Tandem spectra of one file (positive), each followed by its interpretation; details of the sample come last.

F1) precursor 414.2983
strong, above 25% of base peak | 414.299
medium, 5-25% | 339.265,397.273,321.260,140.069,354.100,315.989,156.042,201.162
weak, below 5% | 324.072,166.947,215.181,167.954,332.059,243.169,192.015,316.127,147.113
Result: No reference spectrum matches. Formula: undetermined. Neutral losses: NH3 to 397.273. Fragments with one fitting formula: 147.113 C6H15N2O2+. It comes off at 22 s.

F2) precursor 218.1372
strong, above 25% of base peak | 201.113 [C10H17O4+ loss of NH3],218.139 [C10H20NO4+ (precursor)],115.040,87.046
medium, 5-25% | 98.977,183.102 [C10H15O3+ loss of H2O + NH3],133.053,69.073,158.997,140.003
weak, below 5% | 158.012,183.133,118.065,159.033
Result: C10H20NO4+; most likely C10H16O4 as [M+NH4]+. No structure assigned. A better scan would help confirm this. (p = 0.91). It comes off at 32 s.
Structure candidates for C10H16O4 [M+NH4]+, most likely first: 2,2-diethyl-1,3-dioxocane-4,8-dione, CCC1(CC)OC(=O)CCCC(=O)O1: 10% | 2-tert-butyl-1,3-dioxocane-4,8-dione, CC(C)(C)C1OC(=O)CCCC(=O)O1: 3% | something else: 87%

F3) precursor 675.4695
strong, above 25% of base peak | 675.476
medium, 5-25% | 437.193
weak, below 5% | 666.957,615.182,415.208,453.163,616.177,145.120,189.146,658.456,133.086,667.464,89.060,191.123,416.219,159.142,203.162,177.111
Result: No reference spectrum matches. Formula: undetermined. Fragments with one fitting formula: 133.086 C6H13O3+, 89.060 C4H9O2+. It comes off at 41 s.

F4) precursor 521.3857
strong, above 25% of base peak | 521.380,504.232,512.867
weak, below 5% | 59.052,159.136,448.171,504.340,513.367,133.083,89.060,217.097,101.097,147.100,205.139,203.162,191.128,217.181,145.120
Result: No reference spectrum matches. Formula: undetermined. Fragments with one fitting formula: 101.097 C6H13O+, 89.060 C4H9O2+. It comes off at 59 s.

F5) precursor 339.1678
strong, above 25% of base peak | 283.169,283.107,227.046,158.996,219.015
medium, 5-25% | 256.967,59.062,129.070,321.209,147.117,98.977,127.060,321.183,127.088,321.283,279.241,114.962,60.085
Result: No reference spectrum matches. Formula: undetermined. Fragments with one fitting formula: 147.117 C11H15+, 129.070 C10H9+. It comes off at 65 s.

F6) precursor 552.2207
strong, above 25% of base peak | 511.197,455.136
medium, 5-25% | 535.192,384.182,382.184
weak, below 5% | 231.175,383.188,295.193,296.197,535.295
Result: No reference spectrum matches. Formula candidates: C28H35NNaO9+ (score 0.12, explains 90%). It comes off at 130 s.

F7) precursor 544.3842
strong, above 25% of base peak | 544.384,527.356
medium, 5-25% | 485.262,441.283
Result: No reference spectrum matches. Formula: undetermined. It comes off at 133 s.

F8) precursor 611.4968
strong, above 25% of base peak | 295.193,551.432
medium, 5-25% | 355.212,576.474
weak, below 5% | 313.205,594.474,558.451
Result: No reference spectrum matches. Formula candidates: C35H67N2O6+ (score 0.49, explains 83%). It comes off at 133 s.

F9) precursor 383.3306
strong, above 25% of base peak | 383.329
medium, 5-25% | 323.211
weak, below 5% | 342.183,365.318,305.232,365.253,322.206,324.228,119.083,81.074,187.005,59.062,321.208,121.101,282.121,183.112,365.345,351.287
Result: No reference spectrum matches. Formula: undetermined. Fragments with one fitting formula: 121.101 C9H13+. It comes off at 143 s.

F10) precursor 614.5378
strong, above 25% of base peak | 281.247 [C18H33O2+],317.269 [C18H37O4+],579.498 [C36H67O5+ loss of H2O + NH3],597.504,614.531 [C36H72NO6+ (precursor)],561.486 [C36H65O4+ loss of 2 H2O + NH3],299.258 [C18H35O3+],263.237 [C18H31O+]
medium, 5-25% | 245.225 [C18H29+],429.234,543.476 [C36H63O3+ loss of H9NO3],555.163,437.399 [C28H53O3+],219.175 [C15H23O+],565.444
weak, below 5% | 419.361,554.254,193.158
Result: C36H72NO6+; most likely C36H68O6 as [M+NH4]+. No structure assigned. (p = 0.89). It comes off at 166 s.

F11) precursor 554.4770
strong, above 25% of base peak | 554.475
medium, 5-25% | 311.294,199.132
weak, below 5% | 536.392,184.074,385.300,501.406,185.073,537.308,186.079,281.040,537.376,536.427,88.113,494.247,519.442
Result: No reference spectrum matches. Formula candidates: C33H64NO5+ (score 0.61, explains 47%). If C33H64NO5+: assigned ions: 311.294 C20H39O2+, 199.132 C11H19O3+. It comes off at 201 s.

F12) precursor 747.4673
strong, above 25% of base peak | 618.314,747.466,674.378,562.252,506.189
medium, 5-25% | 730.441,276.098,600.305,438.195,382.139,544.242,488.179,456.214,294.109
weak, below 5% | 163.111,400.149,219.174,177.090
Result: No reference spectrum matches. Formula candidates: C43H63N4O7+ (score 0.31, explains 87%). Neutral losses: NH3 to 730.441. It comes off at 205 s.

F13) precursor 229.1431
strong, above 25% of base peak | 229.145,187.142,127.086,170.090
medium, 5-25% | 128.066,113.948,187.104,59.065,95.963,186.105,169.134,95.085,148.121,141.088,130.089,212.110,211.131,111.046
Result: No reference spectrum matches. Formula: undetermined. Fragments with one fitting formula: 95.085 C7H11+. It comes off at 219 s.

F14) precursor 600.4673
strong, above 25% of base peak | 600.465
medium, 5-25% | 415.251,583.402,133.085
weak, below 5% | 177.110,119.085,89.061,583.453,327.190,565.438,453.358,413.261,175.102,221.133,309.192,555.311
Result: Ion formula C30H66NO10+; adduct and structure open. It comes off at 228 s.

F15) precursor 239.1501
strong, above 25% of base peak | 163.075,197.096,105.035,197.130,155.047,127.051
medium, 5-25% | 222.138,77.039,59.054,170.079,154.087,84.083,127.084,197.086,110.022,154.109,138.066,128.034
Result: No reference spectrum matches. Formula: undetermined. Fragments with one fitting formula: 154.087 C8H12NO2+, 138.066 C6H8N3O+, 77.039 C6H5+. It comes off at 308 s.

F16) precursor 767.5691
strong, above 25% of base peak | 184.073 [C5H15NO4P+],582.541,727.563 [C42H80O7P+ loss of CN2],706.536,728.521,708.463,752.583,705.581,580.534,581.545
medium, 5-25% | 729.587,626.512,584.467,706.599,728.580,709.524 [C40H74N2O6P+ loss of C3H6O],646.498,645.491 [C39H68NO4P+•]
Result: Tentatively the lipid SM 38:5;O3 (C43H79N2O7P, [M+H]+). (p = 0.59). It comes off at 371 s.

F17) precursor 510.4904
strong, above 25% of base peak | 492.476 [C32H62NO2+ loss of H2O],236.236,264.267 [C18H34N+]
medium, 5-25% | 510.484 [C32H64NO3+ (precursor)],474.462,254.248 [C16H32NO+],462.468 [C31H60NO+ loss of CH4O2]
weak, below 5% | 224.237 [C15H30N+],282.280 [C18H36NO+],252.269 [C17H34N+],208.205 [C14H26N+]
Result: Tentatively the lipid Cer 32:1;O2 (C32H63NO3, [M+H]+). (p = 0.56). It comes off at 372 s.

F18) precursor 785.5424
strong, above 25% of base peak | 184.072 [C9H12O4+•],185.075
medium, 5-25% | 783.074,125.000 [C2H6O4P+]
weak, below 5% | 86.098
Result: Best ion formula, uncertain: C42H78N2O9P+. (p = 0.77). It comes off at 395 s.

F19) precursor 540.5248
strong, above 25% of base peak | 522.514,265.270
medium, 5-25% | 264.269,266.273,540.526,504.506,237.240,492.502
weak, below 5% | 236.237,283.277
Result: Ion formula C34H68NO3+; adduct and structure open. What was isolated is the M+2 isotope of that ion. It comes off at 410 s.

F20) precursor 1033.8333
strong, above 25% of base peak | 1016.797,308.294 [C20H38NO+],310.309 [C20H40NO+]
medium, 5-25% | 611.536 [C36H71N2O5+],609.521,282.280 [C18H36NO+],748.523 [C43H75NO7P+],637.547
weak, below 5% | 837.671,750.534
Result: Best ion formula, uncertain: C61H114N2O8P+. (p = 0.65). It comes off at 519 s.
Structure candidates for C61H110NO8P [M+NH4]+, most likely first: CCC=CCC=CCC=CCC=CCC=CCCCCCCCCCCCCCCCCCCCCCC(=O)OCC(O)COP(=O)(O)OCCNC(=O)CCCCCCCCCC=CCCCCCC: 14% | CCCCC=CCCCCCCCCCCCCOCC(COP(=O)(O)OCCNC(=O)CCCCCCCCCC=CCCCCCC)OC(=O)CCCC=CCC=CCC=CCC=CCCCCC: 12% | something else: 74%

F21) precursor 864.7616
strong, above 25% of base peak | 829.722,864.754,549.487 [C35H65O4+],847.742 [C53H99O7+ loss of NH3],575.504 [C37H67O4+]
medium, 5-25% | 547.476,573.483,565.484 [C35H65O5+],567.497 [C35H67O5+],184.074,603.532 [C39H71O4+],619.526 [C39H71O5+],601.524,811.719 [C53H95O5+ loss of 2 H2O + NH3],805.630,806.560,339.292,564.467
Result: Best ion formula, uncertain: C53H102NO7+. Class: Glycerolipids. (p = 0.86). It comes off at 537 s.

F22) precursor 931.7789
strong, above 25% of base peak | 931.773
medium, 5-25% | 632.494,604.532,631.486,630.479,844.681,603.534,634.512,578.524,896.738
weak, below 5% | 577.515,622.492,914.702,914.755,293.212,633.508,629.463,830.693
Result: Best ion formula, uncertain: C57H104NO8+. What was isolated is the M+1 isotope of that ion. It comes off at 542 s.

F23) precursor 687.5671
strong, above 25% of base peak | 687.565 [C45H76NaO3+ (precursor)],369.352 [C27H45+]
medium, 5-25% | 319.226
weak, below 5% | 301.215,161.134
Result: Probably CE 18:2;O, C45H76O3, as [M+Na]+. This ion alone may not settle the call. (p = 0.81). It comes off at 557 s.

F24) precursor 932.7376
strong, above 25% of base peak | 621.487 [C41H65O4+],623.504 [C41H67O4+],631.494 [C39H67O6+],915.710 [C59H95O7+ loss of NH3],633.508 [C39H69O6+],605.550 [C39H73O4+]
medium, 5-25% | 88.113,611.468 [C39H63O5+],897.747,293.212 [C18H29O3+],625.516 [C41H69O4+],337.273 [C21H37O3+],613.480 [C39H65O5+],579.538,184.073,597.486 [C39H65O4+],767.615 [C49H83O6+],831.706
Result: Best ion formula, uncertain: C59H98NO7+. (p = 0.59). It comes off at 557 s.

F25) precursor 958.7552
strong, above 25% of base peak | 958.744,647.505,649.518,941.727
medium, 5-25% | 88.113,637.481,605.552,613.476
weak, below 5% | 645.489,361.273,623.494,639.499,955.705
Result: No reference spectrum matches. Formula: undetermined. Neutral losses: NH3 to 941.727. Fragments with one fitting formula: 88.113 C5H14N+. It comes off at 565 s.

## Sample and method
Sample origin: Homo sapiens
Material: postmortem serum
Method: positive mode
Clinical group: Sudden Infant Death Syndrome
Study: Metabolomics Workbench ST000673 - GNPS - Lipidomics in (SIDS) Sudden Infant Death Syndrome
